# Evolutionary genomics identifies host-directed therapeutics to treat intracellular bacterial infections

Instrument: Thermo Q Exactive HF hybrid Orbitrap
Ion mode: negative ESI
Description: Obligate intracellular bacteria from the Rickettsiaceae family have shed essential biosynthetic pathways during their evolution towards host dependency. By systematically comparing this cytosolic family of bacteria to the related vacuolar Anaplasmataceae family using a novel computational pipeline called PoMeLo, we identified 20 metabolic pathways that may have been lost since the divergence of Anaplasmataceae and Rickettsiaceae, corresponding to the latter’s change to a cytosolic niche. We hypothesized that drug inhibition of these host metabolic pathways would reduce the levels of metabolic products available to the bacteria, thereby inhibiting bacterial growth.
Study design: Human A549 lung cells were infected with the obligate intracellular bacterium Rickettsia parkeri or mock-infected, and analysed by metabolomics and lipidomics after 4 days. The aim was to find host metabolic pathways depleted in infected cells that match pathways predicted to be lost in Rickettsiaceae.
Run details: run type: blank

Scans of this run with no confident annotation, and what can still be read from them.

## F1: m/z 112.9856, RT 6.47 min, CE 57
[68.996: 100.0 (CF3-); 112.986: 3.6 (C2F3O2- (precursor))]
Assignment: [M-H]- of C2HF3O2; best candidate, uncertain: Trifluoroacetic acid, O=C(O)C(F)(F)F. Class: Carboxylic acids and derivatives. A better scan would help confirm this. Estimated probability 0.51.
Chance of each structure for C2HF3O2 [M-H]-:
- Trifluoroacetic acid, O=C(O)C(F)(F)F (51%)
- 2,2-difluoro-2-hydroxyacetyl fluoride, O=C(F)C(O)(F)F (8%)
- 3,3,4-trifluorodioxetane, FC1OOC1(F)F (3%)
- other (38%)

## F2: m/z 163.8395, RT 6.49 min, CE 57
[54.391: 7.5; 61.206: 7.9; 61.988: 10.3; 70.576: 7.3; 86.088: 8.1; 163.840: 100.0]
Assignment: Likely inorganic or metal-containing ion. A better scan would help confirm this. Estimated probability 0.78.

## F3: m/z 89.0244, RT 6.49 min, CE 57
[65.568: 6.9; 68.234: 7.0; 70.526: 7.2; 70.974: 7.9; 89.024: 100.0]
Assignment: Ion formula probably C3H5O3-. A better scan would help confirm this.

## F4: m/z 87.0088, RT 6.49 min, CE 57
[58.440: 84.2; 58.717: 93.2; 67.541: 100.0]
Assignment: The ion is C3H3O3-. A better scan would help confirm this. Some main peaks are unassigned, so the spectrum may be mixed.

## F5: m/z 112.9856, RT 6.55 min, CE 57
[68.996: 100.0 (CF3-); 112.986: 2.8 (C2F3O2- (precursor))]
Assignment: [M-H]- of C2HF3O2; best candidate, uncertain: Trifluoroacetic acid, O=C(O)C(F)(F)F. Class: Carboxylic acids and derivatives. A better scan would help confirm this. Estimated probability 0.51.
Chance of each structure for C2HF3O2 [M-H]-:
- Trifluoroacetic acid, O=C(O)C(F)(F)F (51%)
- 2,2-difluoro-2-hydroxyacetyl fluoride, O=C(F)C(O)(F)F (8%)
- 3,3,4-trifluorodioxetane, FC1OOC1(F)F (3%)
- other (38%)

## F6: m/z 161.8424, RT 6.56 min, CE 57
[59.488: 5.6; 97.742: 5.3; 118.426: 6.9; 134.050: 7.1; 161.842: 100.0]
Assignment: Likely inorganic or metal-containing ion. A better scan would help confirm this. Estimated probability 0.78.

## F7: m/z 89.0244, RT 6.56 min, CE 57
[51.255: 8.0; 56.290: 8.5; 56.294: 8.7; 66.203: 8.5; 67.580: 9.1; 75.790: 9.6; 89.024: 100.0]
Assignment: The ion is C3H5O3-. A better scan would help confirm this.

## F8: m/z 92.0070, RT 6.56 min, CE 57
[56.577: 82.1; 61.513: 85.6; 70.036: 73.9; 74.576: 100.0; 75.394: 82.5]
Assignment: Ion formula probably C2H3O4-. What was isolated is the M+1 isotope of that ion.

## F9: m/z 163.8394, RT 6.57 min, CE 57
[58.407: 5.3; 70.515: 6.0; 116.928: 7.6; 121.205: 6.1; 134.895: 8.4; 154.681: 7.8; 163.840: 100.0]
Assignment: Likely inorganic or metal-containing ion. A better scan would help confirm this. Estimated probability 0.78.

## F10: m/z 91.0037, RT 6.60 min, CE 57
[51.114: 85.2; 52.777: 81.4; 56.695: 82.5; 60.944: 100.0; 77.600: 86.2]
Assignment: Ion formula probably C2H3O4-. A better scan would help confirm this. Some main peaks are unassigned, so the spectrum may be mixed.

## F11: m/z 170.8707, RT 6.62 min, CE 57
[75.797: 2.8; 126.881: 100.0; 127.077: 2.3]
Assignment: Likely inorganic or metal-containing ion. A better scan would help confirm this. Estimated probability 0.78.

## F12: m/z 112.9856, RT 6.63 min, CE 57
[68.996: 100.0 (CF3-); 104.179: 2.1]
Assignment: [M-H]- of C2HF3O2, probably Trifluoroacetic acid, O=C(O)C(F)(F)F. Class: Carboxylic acids and derivatives. A better scan would help confirm this. Estimated probability 0.76.
Chance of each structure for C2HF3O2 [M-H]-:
- Trifluoroacetic acid, O=C(O)C(F)(F)F (76%)
- other (24%)

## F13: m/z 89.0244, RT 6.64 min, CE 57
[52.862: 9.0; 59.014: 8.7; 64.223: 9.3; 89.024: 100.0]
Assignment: The ion is C3H5O3-. A better scan would help confirm this.

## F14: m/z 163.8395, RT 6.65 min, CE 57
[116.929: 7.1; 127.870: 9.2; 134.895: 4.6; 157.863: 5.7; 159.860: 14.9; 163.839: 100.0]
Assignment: Likely inorganic or metal-containing ion. Estimated probability 0.80.

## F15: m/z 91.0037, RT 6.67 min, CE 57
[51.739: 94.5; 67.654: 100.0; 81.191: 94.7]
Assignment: Ion formula probably C2H3O4-. A better scan would help confirm this. Some main peaks are unassigned, so the spectrum may be mixed.

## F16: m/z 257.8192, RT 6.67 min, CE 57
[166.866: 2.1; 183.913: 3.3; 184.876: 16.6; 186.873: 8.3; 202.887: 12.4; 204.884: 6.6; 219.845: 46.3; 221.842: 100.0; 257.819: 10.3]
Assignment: Likely inorganic or metal-containing ion. Estimated probability 0.80.

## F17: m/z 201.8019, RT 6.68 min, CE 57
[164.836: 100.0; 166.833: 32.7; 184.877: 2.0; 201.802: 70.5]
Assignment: Likely inorganic or metal-containing ion. A better scan would help confirm this. Estimated probability 0.78.

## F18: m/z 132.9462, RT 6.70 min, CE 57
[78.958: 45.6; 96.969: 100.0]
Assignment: Likely inorganic or metal-containing ion. A better scan would help confirm this. Estimated probability 0.78.

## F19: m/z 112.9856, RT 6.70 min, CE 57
[56.495: 3.0; 60.957: 2.4; 61.729: 2.6; 68.996: 100.0 (CF3-); 71.524: 2.4; 83.610: 2.9]
Assignment: [M-H]- of C2HF3O2; best candidate, uncertain: Trifluoroacetic acid, O=C(O)C(F)(F)F. A better scan would help confirm this. Estimated probability 0.51.
Chance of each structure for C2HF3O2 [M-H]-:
- Trifluoroacetic acid, O=C(O)C(F)(F)F (51%)
- 2,2-difluoro-2-hydroxyacetyl fluoride, O=C(F)C(O)(F)F (9%)
- 3,3,4-trifluorodioxetane, FC1OOC1(F)F (3%)
- other (37%)

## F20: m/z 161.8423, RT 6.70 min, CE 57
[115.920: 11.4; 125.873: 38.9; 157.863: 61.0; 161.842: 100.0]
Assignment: Likely inorganic or metal-containing ion. A better scan would help confirm this. Estimated probability 0.78.

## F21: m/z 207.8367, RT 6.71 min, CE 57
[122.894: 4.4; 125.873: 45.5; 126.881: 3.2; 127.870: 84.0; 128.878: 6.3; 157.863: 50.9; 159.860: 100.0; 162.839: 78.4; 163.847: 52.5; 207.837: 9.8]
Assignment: Likely inorganic or metal-containing ion. Estimated probability 0.80.

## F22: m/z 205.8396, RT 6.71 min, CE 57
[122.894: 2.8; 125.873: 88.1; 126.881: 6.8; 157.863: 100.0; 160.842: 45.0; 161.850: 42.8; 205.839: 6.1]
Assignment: Likely inorganic or metal-containing ion. Estimated probability 0.80.

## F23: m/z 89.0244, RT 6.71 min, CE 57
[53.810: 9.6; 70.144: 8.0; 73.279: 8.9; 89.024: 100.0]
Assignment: Ion formula probably C3H5O3-. A better scan would help confirm this.

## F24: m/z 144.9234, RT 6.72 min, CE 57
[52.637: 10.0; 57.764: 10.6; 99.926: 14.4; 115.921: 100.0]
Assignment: Likely inorganic or metal-containing ion. Estimated probability 0.80.

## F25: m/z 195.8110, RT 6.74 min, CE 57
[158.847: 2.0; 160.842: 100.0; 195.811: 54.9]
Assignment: Likely inorganic or metal-containing ion. A better scan would help confirm this. Estimated probability 0.78.

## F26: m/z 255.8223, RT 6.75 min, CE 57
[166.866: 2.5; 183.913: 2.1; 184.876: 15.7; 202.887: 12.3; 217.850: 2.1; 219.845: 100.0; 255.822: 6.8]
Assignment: Likely inorganic or metal-containing ion. Estimated probability 0.80.

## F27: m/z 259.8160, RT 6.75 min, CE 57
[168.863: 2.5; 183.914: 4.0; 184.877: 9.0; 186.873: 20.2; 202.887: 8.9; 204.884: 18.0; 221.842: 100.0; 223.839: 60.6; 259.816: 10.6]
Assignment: Likely inorganic or metal-containing ion. Estimated probability 0.80.

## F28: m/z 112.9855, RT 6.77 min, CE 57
[51.288: 3.2; 54.114: 3.4; 61.313: 2.6; 62.203: 2.6; 68.996: 100.0 (CF3-); 81.565: 2.6; 89.561: 2.9; 104.913: 3.2; 111.148: 2.9]
Assignment: [M-H]- of C2HF3O2; best candidate, uncertain: Trifluoroacetic acid, O=C(O)C(F)(F)F. Class: Carboxylic acids and derivatives. Estimated probability 0.60.
Chance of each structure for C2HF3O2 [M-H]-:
- Trifluoroacetic acid, O=C(O)C(F)(F)F (60%)
- 2,2-difluoro-2-hydroxyacetyl fluoride, O=C(F)C(O)(F)F (9%)
- 3,3,4-trifluorodioxetane, FC1OOC1(F)F (4%)
- other (27%)

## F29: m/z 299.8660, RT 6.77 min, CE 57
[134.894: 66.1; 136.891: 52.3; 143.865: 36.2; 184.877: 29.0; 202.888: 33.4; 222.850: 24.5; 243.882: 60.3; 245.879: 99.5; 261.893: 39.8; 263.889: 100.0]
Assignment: Likely inorganic or metal-containing ion. Estimated probability 0.80.

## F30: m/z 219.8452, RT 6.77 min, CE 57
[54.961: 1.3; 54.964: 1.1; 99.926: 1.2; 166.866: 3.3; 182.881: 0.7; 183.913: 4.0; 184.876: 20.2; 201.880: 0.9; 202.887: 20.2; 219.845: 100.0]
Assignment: Likely inorganic or metal-containing ion. Estimated probability 0.80.

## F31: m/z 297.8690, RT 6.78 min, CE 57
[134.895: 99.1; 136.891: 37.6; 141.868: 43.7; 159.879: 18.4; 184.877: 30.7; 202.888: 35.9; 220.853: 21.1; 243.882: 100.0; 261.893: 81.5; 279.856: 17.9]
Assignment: Likely inorganic or metal-containing ion. Estimated probability 0.80.

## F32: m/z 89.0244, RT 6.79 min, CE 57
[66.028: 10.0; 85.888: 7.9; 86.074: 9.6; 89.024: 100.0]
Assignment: Ion formula probably C3H5O3-.

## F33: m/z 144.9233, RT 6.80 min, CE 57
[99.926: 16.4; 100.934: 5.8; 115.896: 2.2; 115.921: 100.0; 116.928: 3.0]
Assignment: Likely inorganic or metal-containing ion. Estimated probability 0.80.

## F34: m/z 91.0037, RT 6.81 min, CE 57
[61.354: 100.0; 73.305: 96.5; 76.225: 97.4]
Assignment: Ion formula probably C2H3O4-. A better scan would help confirm this. Some main peaks are unassigned, so the spectrum may be mixed.
